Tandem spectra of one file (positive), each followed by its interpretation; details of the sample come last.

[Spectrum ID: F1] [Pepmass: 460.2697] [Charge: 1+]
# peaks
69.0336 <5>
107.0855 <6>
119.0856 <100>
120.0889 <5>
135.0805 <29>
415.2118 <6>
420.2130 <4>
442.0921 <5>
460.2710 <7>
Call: Ion formula probably C26H38NO6+. This scan alone may not settle the call. (p = 0.73). RT 6.0 min.
Peak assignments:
- 69.0336 C4H5O+
- 107.0855 C8H11+
- 119.0856 C9H11+
- 135.0805 C9H11O+
- 415.2118 C24H31O6+ (loss of C2H7N)
- 460.2710 C26H38NO6+ (precursor)

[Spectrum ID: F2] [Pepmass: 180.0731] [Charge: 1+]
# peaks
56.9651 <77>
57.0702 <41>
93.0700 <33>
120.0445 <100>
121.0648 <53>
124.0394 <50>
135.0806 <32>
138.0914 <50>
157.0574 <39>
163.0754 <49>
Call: Small ions: 57.0702 C4H9+. RT 6.0 min.

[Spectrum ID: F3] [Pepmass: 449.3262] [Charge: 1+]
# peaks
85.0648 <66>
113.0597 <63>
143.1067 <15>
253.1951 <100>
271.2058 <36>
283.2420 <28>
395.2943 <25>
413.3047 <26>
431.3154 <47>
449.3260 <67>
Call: Ion formula probably C27H45O5+. (p = 0.59). RT 6.0 min.
Peak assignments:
- 85.0648 C5H9O+
- 113.0597 C6H9O2+
- 143.1067 C8H15O2+
- 271.2058 C19H27O+ (loss of C8H18O4)
- 283.2420 C21H31+ (loss of C6H14O5)
- 395.2943 C27H39O2+ (loss of 3 H2O)
- 413.3047 C27H41O3+ (loss of 2 H2O)
- 431.3154 C27H43O4+ (loss of H2O)
- 449.3260 C27H45O5+ (precursor)

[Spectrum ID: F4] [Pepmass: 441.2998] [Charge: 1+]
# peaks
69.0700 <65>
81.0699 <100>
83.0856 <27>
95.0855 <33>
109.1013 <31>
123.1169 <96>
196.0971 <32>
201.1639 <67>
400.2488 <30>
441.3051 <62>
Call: Formula candidates: C28H41O4+, score 0.78. Under C28H41O4+: main product ions: 201.1639 C15H21+, 123.1169 C9H15+, 109.1013 C8H13+, 95.0855 C7H11+, 83.0856 C6H11+, 81.0699 C6H9+, 69.0700 C5H9+. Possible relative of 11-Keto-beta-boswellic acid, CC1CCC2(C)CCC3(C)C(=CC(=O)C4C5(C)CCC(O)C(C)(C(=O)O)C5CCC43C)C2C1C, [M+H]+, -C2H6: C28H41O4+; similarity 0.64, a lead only. RT 6.0 min.

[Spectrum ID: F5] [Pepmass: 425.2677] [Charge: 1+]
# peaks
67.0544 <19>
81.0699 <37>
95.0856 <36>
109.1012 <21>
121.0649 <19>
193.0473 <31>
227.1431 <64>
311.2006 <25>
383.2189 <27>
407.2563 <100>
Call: Ion formula probably C27H37O4+. Possibly formed in the source. (p = 0.70). RT 6.1 min.
Peak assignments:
- 67.0544 C5H7+
- 81.0699 C6H9+
- 95.0856 C7H11+
- 109.1012 C8H13+
- 121.0649 C8H9O+
- 227.1431 C16H19O+ (loss of C11H18O3)
- 311.2006 C21H27O2+ (loss of C6H10O2)

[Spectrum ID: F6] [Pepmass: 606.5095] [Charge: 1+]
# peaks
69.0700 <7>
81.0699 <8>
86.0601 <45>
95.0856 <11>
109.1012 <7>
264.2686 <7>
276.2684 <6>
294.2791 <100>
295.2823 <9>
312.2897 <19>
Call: Formula candidates: C37H68NO5+, score 0.90. Under C37H68NO5+: assigned ions: 312.2897 C19H38NO2+, 294.2791 C19H36NO+, 276.2684 C19H34N+, 264.2686 C18H34N+, 109.1012 C8H13+, 95.0856 C7H11+, 81.0699 C6H9+, 69.0700 C5H9+. RT 6.1 min.

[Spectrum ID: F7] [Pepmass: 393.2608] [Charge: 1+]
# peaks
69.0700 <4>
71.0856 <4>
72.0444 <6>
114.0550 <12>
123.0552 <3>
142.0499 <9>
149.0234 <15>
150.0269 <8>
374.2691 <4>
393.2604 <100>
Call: Ion formula probably C21H38NaO5+. This scan alone may not settle the call. RT 6.1 min.

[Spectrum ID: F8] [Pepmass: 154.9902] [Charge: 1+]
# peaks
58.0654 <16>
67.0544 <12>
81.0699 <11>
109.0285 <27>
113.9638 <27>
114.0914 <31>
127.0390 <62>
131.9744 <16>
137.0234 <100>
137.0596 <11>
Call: Reads as iron adduct ion (FeC4H7N2O+). This scan alone may not settle the call. (p = 0.91). RT 6.1 min.

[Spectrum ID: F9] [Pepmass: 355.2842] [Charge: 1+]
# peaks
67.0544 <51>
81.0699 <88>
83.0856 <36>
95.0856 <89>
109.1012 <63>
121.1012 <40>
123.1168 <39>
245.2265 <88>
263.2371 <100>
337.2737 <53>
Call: C21H39O4+; most likely C21H38O4 as [M+H]+. No structure assigned. (p = 0.97). RT 6.1 min.
Peak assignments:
- 67.0544 C5H7+
- 81.0699 C6H9+
- 83.0856 C6H11+
- 95.0856 C7H11+
- 109.1012 C8H13+
- 123.1168 C9H15+
- 245.2265 C18H29+ (loss of C3H10O4)
- 263.2371 C18H31O+ (loss of C3H8O3)
- 337.2737 C21H37O3+ (loss of H2O)

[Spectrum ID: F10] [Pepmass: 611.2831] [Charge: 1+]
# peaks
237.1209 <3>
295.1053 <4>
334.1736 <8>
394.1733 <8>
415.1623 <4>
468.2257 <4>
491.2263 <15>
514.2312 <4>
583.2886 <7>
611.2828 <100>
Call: Ion formula probably C33H40N4NaO6+. (p = 0.58). RT 6.2 min.
Chance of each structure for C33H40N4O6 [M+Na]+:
- CC(C)C1NC(=O)C2CCCN2C(=O)C(Cc2ccccc2)NC(=O)C(Cc2ccccc2)OC(=O)C2CCCN2C1=O (in silico) 13%
- other 87%
Peak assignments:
- 237.1209 C10H18N2NaO3+
- 295.1053 C15H16N2NaO3+
- 334.1736 C15H25N3NaO4+
- 394.1733 C20H25N3NaO4+
- 468.2257 C27H31N3NaO3+ (loss of C6H9NO3)
- 491.2263 C25H32N4NaO5+ (loss of C8H8O)
- 514.2312 C28H33N3NaO5+ (loss of C5H7NO)
- 583.2886 C32H40N4NaO5+ (loss of CO)
- 611.2828 C33H40N4NaO6+ (precursor)

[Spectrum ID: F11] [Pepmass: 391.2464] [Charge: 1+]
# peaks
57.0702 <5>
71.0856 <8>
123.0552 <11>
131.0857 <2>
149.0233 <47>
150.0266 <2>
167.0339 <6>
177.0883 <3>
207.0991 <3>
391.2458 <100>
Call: Ion formula probably C23H35O5+. This scan alone may not settle the call. (p = 0.66). RT 6.2 min.
Peak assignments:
- 57.0702 C4H9+
- 71.0856 C5H11+
- 131.0857 C10H11+
- 149.0233 C8H5O3+
- 167.0339 C8H7O4+
- 391.2458 C23H35O5+ (precursor)

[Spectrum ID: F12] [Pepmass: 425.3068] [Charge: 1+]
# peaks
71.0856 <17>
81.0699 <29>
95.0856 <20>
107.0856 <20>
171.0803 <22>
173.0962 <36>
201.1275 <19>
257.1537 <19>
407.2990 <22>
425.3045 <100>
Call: Ion formula probably C28H41O3+. (p = 0.59). RT 6.2 min.
Peak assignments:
- 71.0856 C5H11+
- 81.0699 C6H9+
- 95.0856 C7H11+
- 107.0856 C8H11+
- 171.0803 C12H11O+
- 173.0962 C12H13O+
- 201.1275 C14H17O+
- 257.1537 C17H21O2+ (loss of C11H20O)
- 425.3045 C28H41O3+ (precursor)

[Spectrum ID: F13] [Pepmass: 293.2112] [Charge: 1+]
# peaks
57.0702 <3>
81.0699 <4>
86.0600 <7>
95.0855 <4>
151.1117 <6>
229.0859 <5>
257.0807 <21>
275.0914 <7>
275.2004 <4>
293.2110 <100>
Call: Composition C18H29O3+; not identified further. (p = 0.99). RT 6.2 min.
Peak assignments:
- 57.0702 C4H9+
- 81.0699 C6H9+
- 95.0855 C7H11+ (loss of C11H18O3)
- 151.1117 C10H15O+ (loss of C8H14O2)
- 275.2004 C18H27O2+ (loss of H2O)
- 293.2110 C18H29O3+ (precursor)

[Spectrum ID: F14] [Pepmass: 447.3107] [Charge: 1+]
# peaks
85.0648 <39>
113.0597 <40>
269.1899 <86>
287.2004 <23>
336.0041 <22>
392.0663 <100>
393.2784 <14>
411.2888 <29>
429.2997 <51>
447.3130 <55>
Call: Composition C27H43O5+; not identified further. (p = 1.00). RT 6.2 min.
Peak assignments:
- 85.0648 C5H9O+
- 113.0597 C6H9O2+
- 269.1899 C19H25O+ (loss of C8H18O4)
- 287.2004 C19H27O2+ (loss of C8H16O3)
- 393.2784 C27H37O2+ (loss of 3 H2O)
- 411.2888 C27H39O3+ (loss of 2 H2O)
- 429.2997 C27H41O4+ (loss of H2O)
- 447.3130 C27H43O5+ (precursor)

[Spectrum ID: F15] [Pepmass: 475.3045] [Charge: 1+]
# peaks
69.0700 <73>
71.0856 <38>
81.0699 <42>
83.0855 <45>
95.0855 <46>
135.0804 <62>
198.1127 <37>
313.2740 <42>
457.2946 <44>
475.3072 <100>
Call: Composition C28H43O6+; not identified further. This scan alone may not settle the call. (p = 0.90). RT 6.2 min.
Peak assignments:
- 69.0700 C5H9+
- 71.0856 C5H11+
- 81.0699 C6H9+
- 83.0855 C6H11+
- 95.0855 C7H11+
- 135.0804 C9H11O+
- 313.2740 C19H37O3+ (loss of C9H6O3)
- 457.2946 C28H41O5+ (loss of H2O)
- 475.3072 C28H43O6+ (precursor)

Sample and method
Species: Alternaria
Mass spectrometer: Q Exactive
Extract: ethyl acetate
Time: 3 weeks
Material: fungal culture extract
Method: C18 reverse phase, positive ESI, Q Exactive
Title: Chemical and Genetic Fungal Diversity
Repository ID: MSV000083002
